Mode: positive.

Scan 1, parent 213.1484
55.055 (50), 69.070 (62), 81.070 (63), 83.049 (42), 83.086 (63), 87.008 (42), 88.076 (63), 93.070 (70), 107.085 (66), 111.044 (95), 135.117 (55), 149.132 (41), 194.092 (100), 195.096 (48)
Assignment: Neutral losses: CH2O2 + H2O to 149.132. By mass alone: 149.132 C11H17+, 135.117 C10H15+, 107.085 C8H11+, 93.070 C7H9+, 87.008 C3H3O3+, 83.086 C6H11+, 83.049 C5H7O+, 81.070 C6H9+, 69.070 C5H9+, 55.055 C4H7+. Formula: undetermined. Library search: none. RT 4.5 min.

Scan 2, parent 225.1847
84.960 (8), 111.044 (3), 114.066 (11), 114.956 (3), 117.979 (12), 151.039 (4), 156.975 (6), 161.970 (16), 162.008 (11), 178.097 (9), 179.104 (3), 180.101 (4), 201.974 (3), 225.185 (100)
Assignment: Tentative composition C14H25O2+. RT 5.4 min.

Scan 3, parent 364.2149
81.070 (7) <C6H9+>, 85.028 (11) <C4H5O2+>, 87.026 (3), 88.039 (100) <C3H6NO2+>, 92.017 (2), 93.070 (2), 95.086 (6) <C7H11+>, 119.086 (5) <C9H11+>, 120.011 (2), 120.995 (20) <C3H5O3S+>, 138.022 (48) <C3H8NO3S+>, 161.132 (7) <C12H17+>, 199.151 (21) <C12H23S+>, 305.174 (5)
Assignment: C17H34NO5S+; most likely C17H33NO5S as [M+H]+. No structure assigned. Class: Carboxylic acids and derivatives. RT 4.8 min.

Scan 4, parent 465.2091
69.070 (14) <C5H9+>, 81.070 (17) <C6H9+>, 83.086 (12) <C6H11+>, 95.085 (20) <C7H11+>, 97.101 (13) <C7H13+>, 107.085 (9) <C8H11+>, 109.101 (12) <C8H13+>, 121.101 (11) <C9H13+>, 126.022 (31), 135.117 (11) <C10H15+>, 147.117 (9) <C11H15+>, 161.133 (9) <C12H17+>, 217.195 (9) <C16H25+>, 289.177 (100) <C16H26NaO3+>
Assignment: C22H34NaO9+; most likely C22H34O9 as [M+Na]+. No structure assigned. This ion alone may not settle the call. RT 4.9 min.

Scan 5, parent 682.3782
60.081 (28) <C3H10N+>, 79.054 (15) <C6H7+>, 81.070 (13) <C6H9+>, 85.028 (81) <C4H5O2+>, 91.054 (16) <C7H7+>, 93.070 (17) <C7H9+>, 95.085 (11) <C7H11+>, 105.070 (17) <C8H9+>, 119.085 (14) <C9H11+>, 131.085 (11) <C10H11+>, 133.101 (11) <C10H13+>, 145.101 (11) <C11H13+>, 506.347 (100) <C29H48NO6+>, 507.352 (14)
Assignment: C35H56NO12+; most likely C35H55NO12 as [M+H]+. No structure assigned. RT 4.4 min.

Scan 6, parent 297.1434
61.040 (100), 95.085 (9) <C7H11+>, 107.085 (7) <C8H11+>, 109.101 (7) <C8H13+>, 115.030 (6), 123.116 (6) <C9H15+>, 135.117 (5) <C10H15+>, 232.878 (7), 232.928 (25), 250.938 (10), 256.263 (6), 279.231 (7), 297.144 (10) <C14H21N2O5+ (precursor)>
Assignment: Tentative composition C14H21N2O5+. The call may need more than this one scan. RT 6.2 min.

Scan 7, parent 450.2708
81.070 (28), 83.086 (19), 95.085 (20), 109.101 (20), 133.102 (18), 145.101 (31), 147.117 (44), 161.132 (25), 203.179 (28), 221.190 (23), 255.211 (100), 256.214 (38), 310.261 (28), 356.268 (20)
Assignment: By mass alone: 161.132 C12H17+, 147.117 C11H15+, 145.101 C11H13+, 133.102 C10H13+, 109.101 C8H13+, 95.085 C7H11+, 83.086 C6H11+, 81.070 C6H9+. Formula: undetermined. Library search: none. RT 4.8 min.

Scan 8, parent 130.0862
56.050 (86) <C3H6N+ loss of C3H6O2>, 59.061 (12), 69.025 (5), 70.065 (48) <C4H8N+ loss of C2H4O2>, 71.050 (9) <C4H7O+ loss of C2H5NO>, 74.097 (12) <C4H12N+ loss of C2O2>, 84.045 (73) <C4H6NO+ loss of C2H6O>, 84.081 (100) <C5H10N+ loss of CH2O2>, 85.065 (10) <C5H9O+ loss of CH3NO>, 87.092 (81), 88.076 (10) <C4H10NO+ loss of C2H2O>, 93.949 (6), 112.076 (66) <C6H10NO+ loss of H2O>, 130.087 (45) <C6H12NO2+ (precursor)>
Assignment: C6H12NO2+; most likely C6H11NO2 as [M+H]+. No structure assigned. RT 10.5 min.

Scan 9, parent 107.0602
50.761 (3), 66.034 (100) <C4H4N+ loss of C2H3N>, 67.042 (6), 107.060 (22) <C6H7N2+ (precursor)>
Assignment: Ion formula C6H7N2+; adduct and structure open. RT 10.8 min.

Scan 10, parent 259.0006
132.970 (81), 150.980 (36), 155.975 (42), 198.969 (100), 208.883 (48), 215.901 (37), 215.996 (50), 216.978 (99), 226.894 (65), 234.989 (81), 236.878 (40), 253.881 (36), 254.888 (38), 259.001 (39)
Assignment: Reads as inorganic or metal-containing ion. RT 12.2 min.

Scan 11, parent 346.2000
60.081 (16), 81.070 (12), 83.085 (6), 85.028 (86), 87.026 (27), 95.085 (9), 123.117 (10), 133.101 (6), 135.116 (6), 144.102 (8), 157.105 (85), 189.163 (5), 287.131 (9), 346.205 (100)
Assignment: By mass alone: 144.102 C7H14NO2+, 135.116 C10H15+, 133.101 C10H13+, 123.117 C9H15+, 95.085 C7H11+, 85.028 C4H5O2+, 83.085 C6H11+, 81.070 C6H9+, 60.081 C3H10N+. Possible markers: 85.028 (the acylcarnitine marker). Formula: undetermined. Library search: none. RT 4.4 min.

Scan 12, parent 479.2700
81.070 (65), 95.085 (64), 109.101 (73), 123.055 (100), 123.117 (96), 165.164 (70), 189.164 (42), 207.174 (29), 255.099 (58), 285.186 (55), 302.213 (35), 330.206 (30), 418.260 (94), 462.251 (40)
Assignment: By mass alone: 165.164 C12H21+, 123.117 C9H15+, 123.055 C6H7N2O+, 109.101 C8H13+, 95.085 C7H11+, 81.070 C6H9+. Formula: undetermined. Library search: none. RT 4.7 min.

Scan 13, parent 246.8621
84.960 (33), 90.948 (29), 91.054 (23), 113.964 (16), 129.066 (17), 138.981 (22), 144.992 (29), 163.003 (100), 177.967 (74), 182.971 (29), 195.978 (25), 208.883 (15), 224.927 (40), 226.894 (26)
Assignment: Reads as inorganic or metal-containing ion. RT 12.2 min.

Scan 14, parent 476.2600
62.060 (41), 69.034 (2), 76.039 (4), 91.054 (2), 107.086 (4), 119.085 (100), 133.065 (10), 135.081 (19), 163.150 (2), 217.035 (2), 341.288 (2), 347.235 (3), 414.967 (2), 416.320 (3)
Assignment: By mass alone: 135.081 C9H11O+, 119.085 C9H11+, 62.060 C2H8NO+. Candidate ion formulas, none certain: C21H38N3O9+ 0.25. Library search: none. RT 5.5 min.

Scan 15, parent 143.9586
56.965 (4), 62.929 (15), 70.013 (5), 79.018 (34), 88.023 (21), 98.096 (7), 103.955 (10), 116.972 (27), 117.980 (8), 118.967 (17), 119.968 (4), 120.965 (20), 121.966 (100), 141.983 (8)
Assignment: Reads as inorganic or metal-containing ion. RT 11.9 min.

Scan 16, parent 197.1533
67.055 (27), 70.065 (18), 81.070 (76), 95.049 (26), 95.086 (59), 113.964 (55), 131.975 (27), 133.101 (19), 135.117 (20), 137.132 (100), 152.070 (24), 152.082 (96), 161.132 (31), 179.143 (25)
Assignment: Neutral losses: H2O to 179.143, 2 H2O to 161.132, C2H4O2 to 137.132. By mass alone: 137.132 C10H17+, 135.117 C10H15+, 95.086 C7H11+, 81.070 C6H9+, 67.055 C5H7+. Formula: undetermined. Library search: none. RT 4.5 min.

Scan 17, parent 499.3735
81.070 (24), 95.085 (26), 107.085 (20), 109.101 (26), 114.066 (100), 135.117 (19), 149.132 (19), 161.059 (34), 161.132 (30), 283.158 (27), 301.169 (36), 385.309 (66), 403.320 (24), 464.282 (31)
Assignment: By mass alone: 161.132 C12H17+, 149.132 C11H17+, 135.117 C10H15+, 114.066 C4H8N3O+, 109.101 C8H13+, 107.085 C8H11+, 95.085 C7H11+, 81.070 C6H9+. Formula: undetermined. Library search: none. RT 4.8 min.

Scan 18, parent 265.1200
84.044 (11) <C4H6NO+>, 91.054 (21) <C7H7+>, 129.065 (7) <C5H9N2O2+>, 130.050 (100) <C5H8NO3+>, 136.076 (7) <C8H10NO+>, 151.075 (8) <C9H11O2+>, 163.124 (4) <C10H15N2+>
Assignment: Tentatively Phenylacetylglutamine, NC(=O)CCC(NC(=O)Cc1ccccc1)C(=O)O (C13H16N2O4, [M+H]+). Class: Carboxylic acids and derivatives. RT 8.3 min.
Chance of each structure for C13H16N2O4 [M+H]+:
Phenylacetylglutamine, NC(=O)CCC(NC(=O)Cc1ccccc1)C(=O)O: 57%
other: 43%

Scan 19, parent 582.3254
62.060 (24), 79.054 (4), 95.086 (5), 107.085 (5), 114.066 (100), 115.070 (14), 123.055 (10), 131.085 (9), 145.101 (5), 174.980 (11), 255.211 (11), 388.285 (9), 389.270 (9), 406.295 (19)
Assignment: Neutral losses: C6H8O6 to 406.295. By mass alone: 145.101 C11H13+, 131.085 C10H11+, 123.055 C6H7N2O+, 107.085 C8H11+, 62.060 C2H8NO+. Formula: undetermined. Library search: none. RT 4.5 min.

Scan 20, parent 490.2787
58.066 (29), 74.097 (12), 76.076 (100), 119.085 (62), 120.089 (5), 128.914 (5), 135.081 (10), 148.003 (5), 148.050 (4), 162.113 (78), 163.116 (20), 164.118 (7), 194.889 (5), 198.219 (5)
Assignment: By mass alone: 162.113 C7H16NO3+, 135.081 C9H11O+, 119.085 C9H11+, 76.076 C3H10NO+, 74.097 C4H12N+, 58.066 C3H8N+. Formula: undetermined. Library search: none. RT 5.5 min.

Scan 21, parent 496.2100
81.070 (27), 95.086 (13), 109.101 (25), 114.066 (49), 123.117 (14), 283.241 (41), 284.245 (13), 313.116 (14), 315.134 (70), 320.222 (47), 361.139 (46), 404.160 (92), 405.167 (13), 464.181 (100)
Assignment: By mass alone: 123.117 C9H15+, 109.101 C8H13+, 95.086 C7H11+, 81.070 C6H9+. Formula: undetermined. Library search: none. RT 4.5 min.

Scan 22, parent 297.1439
61.040 (100), 81.070 (4) <C6H9+>, 95.085 (7) <C7H11+>, 109.101 (5) <C8H13+>, 114.066 (5), 121.118 (4), 123.117 (4) <C9H15+>, 133.066 (5), 141.882 (5), 182.060 (4) <C12H8NO+>, 214.973 (8), 232.928 (16), 233.191 (4), 297.144 (19) <C14H21N2O5+ (precursor)>
Assignment: Tentative composition C14H21N2O5+. The call may need more than this one scan. RT 5.6 min.

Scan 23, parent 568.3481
61.040 (6), 81.070 (10) <C6H9+>, 107.049 (7) <C7H7O+>, 119.085 (8) <C9H11+>, 123.117 (6) <C9H15+>, 141.018 (6) <C6H5O4+>, 151.075 (7) <C9H11O2+>, 163.147 (6) <C12H19+>, 215.179 (17) <C16H23+>, 321.260 (9), 339.269 (28) <C24H35O+>, 356.296 (100) <C24H38NO+>, 357.297 (9), 452.241 (6) <C27H34NO5+>
Assignment: C30H50NO9+; most likely C30H49NO9 as [M+H]+. No structure assigned. Class: Steroids and steroid derivatives. RT 4.6 min.
Chance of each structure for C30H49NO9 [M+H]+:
CC(CCC(N)=O)C1CCC2C3CCC4CC(OC5OC(C(=O)O)C(O)C(O)C5O)CCC4(C)C3CC(O)C12C (in silico): 16%
other: 84%

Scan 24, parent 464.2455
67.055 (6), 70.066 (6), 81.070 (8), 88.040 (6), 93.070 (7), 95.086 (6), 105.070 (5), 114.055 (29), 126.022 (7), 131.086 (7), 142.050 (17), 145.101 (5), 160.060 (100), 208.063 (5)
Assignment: Candidate ion formulas, none certain: C25H38NO5S+ 0.85. If C25H38NO5S+: fragment formulas: 208.063 C7H14NO4S+, 160.060 C6H10NO4+, 145.101 C11H13+, 142.050 C6H8NO3+, 131.086 C10H11+, 126.022 C2H8NO3S+, 114.055 C5H8NO2+, 105.070 C8H9+, 95.086 C7H11+, 93.070 C7H9+, 88.040 C3H6NO2+, 81.070 C6H9+, 70.066 C4H8N+, 67.055 C5H7+. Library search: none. RT 5.3 min.

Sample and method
Sample origin: Homo sapiens
Mass spectrometer: Q Exactive
Preparation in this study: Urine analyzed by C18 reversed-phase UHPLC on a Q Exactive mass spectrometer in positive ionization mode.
Material: urine
Clinical group: healthy
Method: C18 RP-UHPLC positive mode, Q Exactive
Data set: SEED Grants - - Urine
Tags: GNPS, Urine, SEED Grants, Metabolomics
